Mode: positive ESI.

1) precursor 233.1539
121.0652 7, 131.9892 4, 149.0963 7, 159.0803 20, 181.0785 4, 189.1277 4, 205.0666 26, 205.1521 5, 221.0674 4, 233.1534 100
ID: Ion formula probably C15H21O2+. Retention time: 396 s.

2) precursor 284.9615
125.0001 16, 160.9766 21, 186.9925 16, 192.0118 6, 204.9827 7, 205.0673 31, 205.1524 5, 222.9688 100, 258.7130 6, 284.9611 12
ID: Likely Tris(2-chloroethyl) phosphate, O=P(OCCCl)(OCCCl)OCCCl (C6H12Cl3O4P, [M+H]+). This scan alone may not settle the call. Confidence 0.84. Retention time: 395 s.
Candidates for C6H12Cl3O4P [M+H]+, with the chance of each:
Tris(2-chloroethyl) phosphate, O=P(OCCCl)(OCCCl)OCCCl, p=0.84
not listed, p=0.16

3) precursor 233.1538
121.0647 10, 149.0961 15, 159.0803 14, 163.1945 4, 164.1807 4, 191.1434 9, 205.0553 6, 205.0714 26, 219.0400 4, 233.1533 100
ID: Ion formula probably C15H21O2+. Retention time: 388 s.

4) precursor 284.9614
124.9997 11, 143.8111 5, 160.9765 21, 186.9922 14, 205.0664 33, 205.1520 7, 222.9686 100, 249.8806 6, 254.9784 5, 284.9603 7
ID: Likely Tris(2-chloroethyl) phosphate, O=P(OCCCl)(OCCCl)OCCCl (C6H12Cl3O4P, [M+H]+). This scan alone may not settle the call. Confidence 0.89. Retention time: 400 s.
Candidates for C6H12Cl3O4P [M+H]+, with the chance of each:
Tris(2-chloroethyl) phosphate, O=P(OCCCl)(OCCCl)OCCCl, p=0.89
not listed, p=0.11

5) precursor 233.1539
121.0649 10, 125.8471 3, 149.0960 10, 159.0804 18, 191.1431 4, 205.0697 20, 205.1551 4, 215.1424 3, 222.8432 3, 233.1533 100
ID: Ion formula probably C15H21O2+. Retention time: 390 s.

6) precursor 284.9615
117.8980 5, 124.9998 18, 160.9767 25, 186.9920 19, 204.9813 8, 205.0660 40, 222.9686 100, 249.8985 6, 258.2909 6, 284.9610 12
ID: Likely Tris(2-chloroethyl) phosphate, O=P(OCCCl)(OCCCl)OCCCl (C6H12Cl3O4P, [M+H]+). This scan alone may not settle the call. Confidence 0.84. Retention time: 404 s.
Candidates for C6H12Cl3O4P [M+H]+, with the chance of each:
Tris(2-chloroethyl) phosphate, O=P(OCCCl)(OCCCl)OCCCl, p=0.84
not listed, p=0.16

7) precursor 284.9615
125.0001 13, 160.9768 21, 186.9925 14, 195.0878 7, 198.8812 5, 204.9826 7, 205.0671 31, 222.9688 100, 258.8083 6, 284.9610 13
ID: Likely Tris(2-chloroethyl) phosphate, O=P(OCCCl)(OCCCl)OCCCl (C6H12Cl3O4P, [M+H]+). This scan alone may not settle the call. Confidence 0.84. Retention time: 392 s.
Candidates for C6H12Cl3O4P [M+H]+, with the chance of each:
Tris(2-chloroethyl) phosphate, O=P(OCCCl)(OCCCl)OCCCl, p=0.84
not listed, p=0.16

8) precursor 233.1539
70.0777 2, 121.0652 6 <C8H9O+>, 145.1010 2 <C11H13+ (C4H8O2 lost)>, 149.0962 9 <C10H13O+ (C5H8O lost)>, 159.0806 16 <C11H11O+ (C4H10O lost)>, 176.8378 2, 200.9736 2, 205.0695 16, 205.1551 2, 233.1533 100 <precursor>
ID: Ion formula probably C15H21O2+. Confidence 0.79. Retention time: 393 s.
Candidates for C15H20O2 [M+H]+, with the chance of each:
Caespitenone, CC1(C)CC2CC2(C)C2=CC(=O)C3(C)OC23C1, p=0.11
not listed, p=0.89

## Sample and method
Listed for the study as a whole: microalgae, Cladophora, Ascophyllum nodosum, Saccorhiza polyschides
Acquired on: LTQ Orbitrap
Preparation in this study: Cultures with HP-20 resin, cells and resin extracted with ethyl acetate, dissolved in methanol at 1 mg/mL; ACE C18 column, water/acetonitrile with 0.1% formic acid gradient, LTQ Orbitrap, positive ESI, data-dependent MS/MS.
Extract: ethyl acetate
Material: microalgal culture extract
Strain: CCAP 914-1
Title: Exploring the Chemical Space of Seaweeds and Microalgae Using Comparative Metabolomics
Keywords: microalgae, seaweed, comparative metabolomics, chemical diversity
